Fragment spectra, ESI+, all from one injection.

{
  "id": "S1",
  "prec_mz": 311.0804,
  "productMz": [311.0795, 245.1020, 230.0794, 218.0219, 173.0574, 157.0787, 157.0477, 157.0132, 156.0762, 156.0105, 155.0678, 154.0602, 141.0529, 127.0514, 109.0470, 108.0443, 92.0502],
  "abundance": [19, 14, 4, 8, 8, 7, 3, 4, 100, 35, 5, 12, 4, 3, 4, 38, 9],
  "ann": ["C12H15N4O4S+ precursor", "C12H13N4O2+", "", "C6H8N3O4S+", "", "", "", "", "C6H10N3O2+", "C6H6NO2S+", "", "C6H8N3O2+", "", "", "", "C6H6NO+", "C6H6N+"]
}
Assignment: [M+H]+ of C12H14N4O4S, probably Sulfadimethoxine, COc1cc(NS(=O)(=O)c2ccc(N)cc2)nc(OC)n1. Class: Benzene and substituted derivatives. Confidence 0.79. tR 3.9 min.
Possible structures for C12H14N4O4S [M+H]+ (probability): Sulfadimethoxine, COc1cc(NS(=O)(=O)c2ccc(N)cc2)nc(OC)n1: 0.79; sulphamoprine, COc1cc(OC)nc(NS(=O)(=O)c2ccc(N)cc2)n1: 0.09; Sulfadoxine, COc1ncnc(NS(=O)(=O)c2ccc(N)cc2)c1OC: 0.05; other: 0.07

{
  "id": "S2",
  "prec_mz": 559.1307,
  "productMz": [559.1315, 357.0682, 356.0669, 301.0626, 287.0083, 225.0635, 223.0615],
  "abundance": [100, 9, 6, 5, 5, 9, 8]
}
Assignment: Reads as siloxane background ion. A better scan would help confirm this. Confidence 0.93. tR 8.5 min.

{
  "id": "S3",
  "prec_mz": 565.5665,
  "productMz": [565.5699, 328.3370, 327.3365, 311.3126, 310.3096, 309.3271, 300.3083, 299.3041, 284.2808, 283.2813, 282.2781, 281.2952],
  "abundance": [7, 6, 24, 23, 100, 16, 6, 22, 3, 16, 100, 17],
  "ann": ["C36H73N2O2+ precursor", "", "C20H43N2O+", "", "C20H40NO+", "C20H41N2+", "", "C18H39N2O+", "", "", "C18H36NO+", "C18H37N2+"]
}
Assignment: Likely N-[2-(hexadecanoylamino)ethyl]octadecanamide, CCCCCCCCCCCCCCCCCC(=O)NCCNC(=O)CCCCCCCCCCCCCCC or a close isomer (C36H72N2O2, [M+H]+). Class: Fatty Acyls. Confidence 0.73. tR 9.6 min.
Possible structures for C36H72N2O2 [M+H]+ (probability): N-[2-(hexadecanoylamino)ethyl]octadecanamide, CCCCCCCCCCCCCCCCCC(=O)NCCNC(=O)CCCCCCCCCCCCCCC: 0.73; other: 0.27

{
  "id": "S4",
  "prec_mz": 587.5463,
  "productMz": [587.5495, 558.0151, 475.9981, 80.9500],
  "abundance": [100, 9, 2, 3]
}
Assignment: Ion formula C36H72N2NaO2+; adduct and structure open. Another ion of the same compound would help confirm this. tR 9.6 min.

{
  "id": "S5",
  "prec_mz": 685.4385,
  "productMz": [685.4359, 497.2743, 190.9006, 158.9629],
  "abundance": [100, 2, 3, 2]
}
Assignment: Tentative composition C42H63NaO4P+. Another ion of the same compound would help confirm this. tR 11.4 min.

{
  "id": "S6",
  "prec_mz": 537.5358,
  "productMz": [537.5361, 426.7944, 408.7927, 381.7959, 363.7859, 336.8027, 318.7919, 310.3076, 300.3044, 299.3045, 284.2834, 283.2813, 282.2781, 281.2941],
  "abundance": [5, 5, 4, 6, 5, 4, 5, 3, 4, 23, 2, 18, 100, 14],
  "ann": ["C34H69N2O2+ precursor", "", "", "", "", "", "", "", "", "C18H39N2O+", "", "", "C18H36NO+", "C18H37N2+"]
}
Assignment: [M+H]+ of C34H68N2O2; a weak lead is N-[2-(hexadecanoylamino)ethyl]hexadecanamide, CCCCCCCCCCCCCCCC(=O)NCCNC(=O)CCCCCCCCCCCCCCC or something close to it. Class: Fatty Acyls. A better scan would help confirm this. Confidence 0.67. tR 11.4 min.
Possible structures for C34H68N2O2 [M+H]+ (probability): N-[2-(hexadecanoylamino)ethyl]hexadecanamide, CCCCCCCCCCCCCCCC(=O)NCCNC(=O)CCCCCCCCCCCCCCC: 0.67; other: 0.33

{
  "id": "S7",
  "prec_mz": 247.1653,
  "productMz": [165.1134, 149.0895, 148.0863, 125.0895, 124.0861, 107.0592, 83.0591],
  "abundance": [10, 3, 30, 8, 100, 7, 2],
  "ann": ["C8H13N4+", "", "C8H10N3+", "", "C6H10N3+", "C6H7N2+", ""]
}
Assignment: Tentative composition C12H19N6+. Confidence 0.74. tR 12.1 min.

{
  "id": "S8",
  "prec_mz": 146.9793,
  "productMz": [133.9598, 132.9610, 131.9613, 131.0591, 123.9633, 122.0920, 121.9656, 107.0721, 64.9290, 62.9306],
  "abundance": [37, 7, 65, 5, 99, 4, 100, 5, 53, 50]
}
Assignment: Reads as inorganic or metal-containing ion. Confidence 0.80. tR 12.2 min.

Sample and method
Acquired on: maXis
Study design: Untargeted LC-MS/MS metabolomics of mouse samples in a study of e-cigarette vapor exposure.
Sample: run type: blank; method: C18 reversed-phase UHPLC, positive mode, maXis Impact
Project: SEED - - E-cig
